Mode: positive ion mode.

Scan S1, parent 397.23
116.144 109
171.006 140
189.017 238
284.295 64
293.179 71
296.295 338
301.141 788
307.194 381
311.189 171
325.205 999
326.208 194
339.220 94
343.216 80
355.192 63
Low-mass fragments fit 116.144 C7H18N+. Retention 38.0 min.

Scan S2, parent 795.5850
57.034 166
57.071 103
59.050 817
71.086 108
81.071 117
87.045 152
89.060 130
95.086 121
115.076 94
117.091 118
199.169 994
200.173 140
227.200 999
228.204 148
Low-mass fragments fit 117.091 C6H13O2+, 115.076 C6H11O2+, 95.086 C7H11+, 89.060 C4H9O2+, 87.045 C4H7O2+, 81.071 C6H9+, 71.086 C5H11+, 59.050 C3H7O+, 57.071 C4H9+. Retention 38.0 min.

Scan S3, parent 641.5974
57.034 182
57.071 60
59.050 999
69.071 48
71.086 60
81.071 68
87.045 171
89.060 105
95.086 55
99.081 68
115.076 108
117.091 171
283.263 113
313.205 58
Low-mass fragments fit 117.091 C6H13O2+, 115.076 C6H11O2+, 99.081 C6H11O+, 95.086 C7H11+, 89.060 C4H9O2+, 87.045 C4H7O2+, 81.071 C6H9+, 71.086 C5H11+, 59.050 C3H7O+. Retention 38.0 min.

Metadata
Source: Theonella swinhoei
Instrument: Q Exactive
Preparation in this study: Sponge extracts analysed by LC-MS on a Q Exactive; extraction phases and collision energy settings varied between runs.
Dataset: Theonella swinhoei (white chemotype)
